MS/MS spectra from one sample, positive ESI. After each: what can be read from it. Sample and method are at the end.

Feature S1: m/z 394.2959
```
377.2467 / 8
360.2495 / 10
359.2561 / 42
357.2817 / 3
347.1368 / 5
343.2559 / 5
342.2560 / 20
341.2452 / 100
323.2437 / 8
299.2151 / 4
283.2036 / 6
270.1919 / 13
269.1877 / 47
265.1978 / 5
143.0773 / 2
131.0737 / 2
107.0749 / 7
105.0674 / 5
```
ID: Ion formula probably C23H40NO4+. tR 17.7 min.

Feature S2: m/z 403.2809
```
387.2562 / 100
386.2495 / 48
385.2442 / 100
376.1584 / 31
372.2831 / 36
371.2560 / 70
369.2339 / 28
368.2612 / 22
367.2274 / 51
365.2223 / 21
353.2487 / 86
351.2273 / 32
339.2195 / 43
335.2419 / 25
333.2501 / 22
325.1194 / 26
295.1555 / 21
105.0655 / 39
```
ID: Losses from the precursor: CH4O to 371.2560. By mass alone: 105.0655 C3H9N2O2+. No confident formula. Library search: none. tR 17.7 min.

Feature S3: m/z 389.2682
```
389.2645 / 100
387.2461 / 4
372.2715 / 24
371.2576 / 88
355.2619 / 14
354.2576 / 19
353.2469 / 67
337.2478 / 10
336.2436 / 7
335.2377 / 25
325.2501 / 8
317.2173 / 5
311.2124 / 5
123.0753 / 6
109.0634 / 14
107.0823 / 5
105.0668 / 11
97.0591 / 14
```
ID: Losses from the precursor: H2O to 371.2576, 2 H2O to 353.2469, 3 H2O to 335.2377. No confident formula. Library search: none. tR 17.8 min.

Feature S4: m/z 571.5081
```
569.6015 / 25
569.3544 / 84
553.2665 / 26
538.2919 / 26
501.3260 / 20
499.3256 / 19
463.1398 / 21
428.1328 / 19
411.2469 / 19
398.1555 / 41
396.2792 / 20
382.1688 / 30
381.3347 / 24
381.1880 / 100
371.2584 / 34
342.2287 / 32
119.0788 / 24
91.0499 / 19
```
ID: No confident formula. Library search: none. tR 17.8 min.

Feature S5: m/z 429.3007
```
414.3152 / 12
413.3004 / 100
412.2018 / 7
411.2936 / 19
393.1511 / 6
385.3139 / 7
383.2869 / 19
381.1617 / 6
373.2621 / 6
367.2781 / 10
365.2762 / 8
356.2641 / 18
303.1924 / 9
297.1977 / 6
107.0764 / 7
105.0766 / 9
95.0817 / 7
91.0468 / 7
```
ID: Ion formula probably C27H41O4+. This spectrum alone may not be enough to confirm it. tR 17.9 min.

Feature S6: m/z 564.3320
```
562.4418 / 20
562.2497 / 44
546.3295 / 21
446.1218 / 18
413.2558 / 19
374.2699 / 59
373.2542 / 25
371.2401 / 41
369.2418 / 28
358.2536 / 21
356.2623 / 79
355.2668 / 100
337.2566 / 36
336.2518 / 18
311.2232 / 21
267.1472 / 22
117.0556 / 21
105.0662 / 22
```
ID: By mass alone: 117.0556 C5H9O3+. No confident formula. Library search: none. tR 17.9 min.

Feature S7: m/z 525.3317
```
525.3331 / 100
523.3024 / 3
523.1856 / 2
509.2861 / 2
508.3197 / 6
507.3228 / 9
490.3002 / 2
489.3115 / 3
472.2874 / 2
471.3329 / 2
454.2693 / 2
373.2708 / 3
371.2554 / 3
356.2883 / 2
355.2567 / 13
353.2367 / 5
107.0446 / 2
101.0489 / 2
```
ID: Losses from the precursor: H2O to 507.3228, 2 H2O to 489.3115. No confident formula. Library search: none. tR 17.9 min.

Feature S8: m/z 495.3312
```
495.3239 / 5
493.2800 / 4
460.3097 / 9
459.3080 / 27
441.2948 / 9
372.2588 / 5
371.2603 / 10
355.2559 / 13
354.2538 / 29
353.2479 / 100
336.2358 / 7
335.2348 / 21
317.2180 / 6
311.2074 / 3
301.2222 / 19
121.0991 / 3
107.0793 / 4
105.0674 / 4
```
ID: Composition C28H47O7+; not identified further. Much of the strong signal is not assigned to this ion. tR 18.0 min.

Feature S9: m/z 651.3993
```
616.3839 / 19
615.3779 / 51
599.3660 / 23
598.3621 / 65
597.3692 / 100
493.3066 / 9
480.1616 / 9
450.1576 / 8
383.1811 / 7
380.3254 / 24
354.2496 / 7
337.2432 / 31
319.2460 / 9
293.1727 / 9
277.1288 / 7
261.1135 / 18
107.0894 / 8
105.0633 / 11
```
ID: Losses from the precursor: 2 H2O to 615.3779, 3 H2O to 597.3692. No confident formula. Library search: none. tR 18.0 min.

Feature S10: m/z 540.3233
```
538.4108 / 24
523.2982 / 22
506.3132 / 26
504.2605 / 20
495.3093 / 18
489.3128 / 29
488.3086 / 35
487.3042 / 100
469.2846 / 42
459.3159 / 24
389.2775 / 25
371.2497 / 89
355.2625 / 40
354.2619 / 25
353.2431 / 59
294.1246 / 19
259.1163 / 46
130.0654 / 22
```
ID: Losses from the precursor: NH3 to 523.2982. By mass alone: 130.0654 C9H8N+. No confident formula. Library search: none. tR 18.0 min.

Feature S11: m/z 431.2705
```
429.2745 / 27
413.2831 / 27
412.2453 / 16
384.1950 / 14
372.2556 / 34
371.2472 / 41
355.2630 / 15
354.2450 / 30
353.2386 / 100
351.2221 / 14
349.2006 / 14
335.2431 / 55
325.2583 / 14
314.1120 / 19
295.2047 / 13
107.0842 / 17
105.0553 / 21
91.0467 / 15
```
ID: Losses from the precursor: C2H4O2 to 371.2472. By mass alone: 105.0553 C4H9O3+. No confident formula. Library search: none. tR 18.0 min.

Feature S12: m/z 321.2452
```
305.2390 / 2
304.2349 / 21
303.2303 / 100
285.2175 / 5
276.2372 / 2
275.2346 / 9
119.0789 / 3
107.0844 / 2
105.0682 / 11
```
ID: Ranked ion formulas (unconfirmed): C20H33O3+ 0.09. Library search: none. tR 18.1 min.

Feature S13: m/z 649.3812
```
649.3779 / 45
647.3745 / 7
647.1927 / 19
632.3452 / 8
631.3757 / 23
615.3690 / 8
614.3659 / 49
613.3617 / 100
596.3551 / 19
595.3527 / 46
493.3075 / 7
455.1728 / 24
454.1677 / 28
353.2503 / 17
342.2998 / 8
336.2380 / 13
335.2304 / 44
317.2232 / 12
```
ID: Ion formula probably C32H57O13+. tR 18.1 min.
Peak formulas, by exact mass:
- m/z 649.3779 C32H57O13+ (precursor)
- m/z 613.3617 C32H53O11+ (loss of 2 H2O)
- m/z 595.3527 C32H51O10+ (loss of 3 H2O)
- m/z 454.1677 C18H30O13+•
- m/z 353.2503 C24H33O2+

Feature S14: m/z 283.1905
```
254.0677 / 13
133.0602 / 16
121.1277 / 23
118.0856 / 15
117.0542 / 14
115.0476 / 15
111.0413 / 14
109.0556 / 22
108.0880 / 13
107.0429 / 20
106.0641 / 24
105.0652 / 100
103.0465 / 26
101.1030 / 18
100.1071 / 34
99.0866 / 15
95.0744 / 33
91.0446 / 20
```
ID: By mass alone: 118.0856 C5H12NO2+, 117.0542 C5H9O3+, 105.0652 C3H9N2O2+. No confident formula. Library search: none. tR 18.2 min.

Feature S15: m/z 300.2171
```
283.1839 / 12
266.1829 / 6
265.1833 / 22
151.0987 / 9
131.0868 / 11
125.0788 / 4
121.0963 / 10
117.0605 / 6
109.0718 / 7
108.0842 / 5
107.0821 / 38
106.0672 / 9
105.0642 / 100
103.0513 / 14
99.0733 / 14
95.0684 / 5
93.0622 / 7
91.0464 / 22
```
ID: By mass alone: 121.0963 C4H13N2O2+. No confident formula. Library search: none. tR 18.2 min.

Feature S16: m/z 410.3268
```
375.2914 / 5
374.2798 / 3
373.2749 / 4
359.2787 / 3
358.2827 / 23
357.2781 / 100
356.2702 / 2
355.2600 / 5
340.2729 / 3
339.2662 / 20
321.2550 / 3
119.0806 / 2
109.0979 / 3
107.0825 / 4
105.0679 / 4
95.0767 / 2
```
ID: [M+NH4]+ of C24H40O4; a weak lead is Deoxycholic acid, CC(CCC(=O)O)C1CCC2C3CCC4CC(O)CCC4(C)C3CC(O)C12C or something close to it. This spectrum alone may not be enough to confirm it. tR 18.3 min.
Ranked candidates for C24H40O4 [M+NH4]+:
- Deoxycholic acid, CC(CCC(=O)O)C1CCC2C3CCC4CC(O)CCC4(C)C3CC(O)C12C 0.09
- Hyodeoxycholic acid, CC(CCC(=O)O)C1CCC2C3CC(O)C4CC(O)CCC4(C)C3CCC12C 0.07
- ChenoDeoxyCholic acid, CC(CCC(=O)O)C1CCC2C3C(O)CC4CC(O)CCC4(C)C3CCC12C 0.05
- CC1CCC2(C)C(C1)CC(O)C1C3CCC(C(C)CCC(=O)O)C3C(O)CC12 0.04
- CC(CCC(=O)O)C1CCC2C3CCC4CC(O)CCC4(C)C3C(O)CC12C 0.03
- not listed 0.72
Peak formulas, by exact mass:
- m/z 375.2914 C24H39O3+ (loss of H2O + NH3)
- m/z 357.2781 C24H37O2+ (loss of 2 H2O + NH3)

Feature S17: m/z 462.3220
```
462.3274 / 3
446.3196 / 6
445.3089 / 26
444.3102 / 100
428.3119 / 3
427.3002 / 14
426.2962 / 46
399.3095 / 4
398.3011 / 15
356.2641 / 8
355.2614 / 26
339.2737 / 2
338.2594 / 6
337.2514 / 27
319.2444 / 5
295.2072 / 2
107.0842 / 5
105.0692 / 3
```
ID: Likely formula C27H43NO5 ([M+H]+, ion C27H44NO5+). Class: Steroids and steroid derivatives. tR 18.3 min.
Ranked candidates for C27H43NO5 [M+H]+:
- COC(=O)CNC(=O)CCC(C)C1CCC2C3C(O)CC4CC(=O)CCC4(C)C3CCC12C 0.34
- COC(=O)CNC(=O)CCC(C)C1CCC2C3CCC4CC(=O)CCC4(C)C3CC(O)C12C (in silico) 0.03
- not listed 0.63
Peak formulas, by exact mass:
- m/z 462.3274 C27H44NO5+ (precursor)
- m/z 444.3102 C27H42NO4+ (loss of H2O)
- m/z 355.2614 C24H35O2+ (loss of C3H9NO3)
- m/z 337.2514 C24H33O+ (loss of C3H11NO4)
- m/z 319.2444 C24H31+ (loss of C3H13NO5)

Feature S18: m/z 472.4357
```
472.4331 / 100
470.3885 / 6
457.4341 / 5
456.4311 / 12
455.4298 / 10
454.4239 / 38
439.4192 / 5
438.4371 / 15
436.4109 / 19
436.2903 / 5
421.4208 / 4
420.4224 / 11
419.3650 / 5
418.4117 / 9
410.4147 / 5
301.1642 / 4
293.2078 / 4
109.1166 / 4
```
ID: Ion formula probably C28H58NO4+. tR 18.4 min.

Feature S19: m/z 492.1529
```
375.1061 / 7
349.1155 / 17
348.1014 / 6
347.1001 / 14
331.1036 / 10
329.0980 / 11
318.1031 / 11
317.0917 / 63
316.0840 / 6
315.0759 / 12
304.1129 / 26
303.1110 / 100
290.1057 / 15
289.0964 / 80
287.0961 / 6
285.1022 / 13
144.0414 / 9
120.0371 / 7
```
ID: Ranked ion formulas (unconfirmed): C20H30NO11S+ 0.25. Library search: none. tR 18.4 min.

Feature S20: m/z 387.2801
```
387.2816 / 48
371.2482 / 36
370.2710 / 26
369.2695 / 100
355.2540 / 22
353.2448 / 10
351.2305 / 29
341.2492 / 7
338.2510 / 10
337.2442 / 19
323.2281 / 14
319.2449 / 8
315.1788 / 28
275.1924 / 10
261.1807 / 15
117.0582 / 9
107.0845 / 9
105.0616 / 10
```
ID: Losses from the precursor: H2O to 369.2695, CH4O to 355.2540. No confident formula. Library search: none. tR 18.4 min.

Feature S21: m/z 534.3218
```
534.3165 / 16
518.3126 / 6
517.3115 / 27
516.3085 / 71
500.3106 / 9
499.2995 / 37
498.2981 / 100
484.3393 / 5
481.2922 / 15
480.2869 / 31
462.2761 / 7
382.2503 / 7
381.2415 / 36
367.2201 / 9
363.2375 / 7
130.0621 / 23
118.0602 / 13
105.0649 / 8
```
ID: Losses from the precursor: H2O to 516.3085, 2 H2O to 498.2981. By mass alone: 105.0649 C3H9N2O2+. No confident formula. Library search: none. tR 18.5 min.

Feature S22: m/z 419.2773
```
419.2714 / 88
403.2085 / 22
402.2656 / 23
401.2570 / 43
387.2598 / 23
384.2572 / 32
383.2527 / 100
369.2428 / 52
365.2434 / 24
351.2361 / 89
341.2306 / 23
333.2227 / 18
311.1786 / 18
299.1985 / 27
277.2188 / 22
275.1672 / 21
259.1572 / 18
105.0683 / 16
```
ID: Losses from the precursor: 3 H2O to 365.2434, C6H6 to 341.2306. No confident formula. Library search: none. tR 18.5 min.

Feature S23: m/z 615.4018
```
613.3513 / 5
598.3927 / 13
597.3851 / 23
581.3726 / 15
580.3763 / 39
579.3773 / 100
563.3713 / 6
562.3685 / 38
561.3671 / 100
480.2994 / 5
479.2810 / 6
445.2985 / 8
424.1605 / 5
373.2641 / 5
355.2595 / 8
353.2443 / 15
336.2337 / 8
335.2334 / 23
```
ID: Ion formula probably C35H55N2O7+. tR 18.5 min.
Peak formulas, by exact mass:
- m/z 581.3726 C35H51NO6+•
- m/z 579.3773 C35H51N2O5+ (loss of 2 H2O)
- m/z 561.3671 C35H49N2O4+ (loss of 3 H2O)
- m/z 445.2985 C27H41O5+ (loss of C8H14N2O2)
- m/z 355.2595 C19H35N2O4+
- m/z 353.2443 C19H33N2O4+
- m/z 336.2337 C23H30NO+
- m/z 335.2334 C19H31N2O3+

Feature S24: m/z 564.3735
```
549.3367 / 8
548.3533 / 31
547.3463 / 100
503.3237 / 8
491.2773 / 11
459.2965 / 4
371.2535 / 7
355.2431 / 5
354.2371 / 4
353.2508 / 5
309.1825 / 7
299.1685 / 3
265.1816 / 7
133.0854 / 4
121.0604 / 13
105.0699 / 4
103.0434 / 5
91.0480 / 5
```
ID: Losses from the precursor: NH3 to 547.3463. No confident formula. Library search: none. tR 18.6 min.

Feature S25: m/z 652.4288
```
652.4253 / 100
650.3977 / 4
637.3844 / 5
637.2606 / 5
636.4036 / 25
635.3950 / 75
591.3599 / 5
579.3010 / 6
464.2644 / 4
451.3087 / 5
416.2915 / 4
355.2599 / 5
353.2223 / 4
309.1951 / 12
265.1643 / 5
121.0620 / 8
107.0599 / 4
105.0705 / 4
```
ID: By mass alone: 107.0599 C6H7N2+, 105.0705 C8H9+. No confident formula. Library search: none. tR 18.6 min.

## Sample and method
Organisms in the study include: Salinispora, Pseudomonas stutzeri, Pseudomonas plecoglossicida, Bacillus velezensis
Acquired on: micrOTOF-Q II
Preparation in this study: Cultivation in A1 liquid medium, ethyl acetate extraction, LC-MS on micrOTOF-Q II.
Extract: ethyl acetate
Material: culture extract
Medium: A1 liquid medium
Dataset: Dataset Creation from GNPS Molcular Networking - LOTE03
Accession: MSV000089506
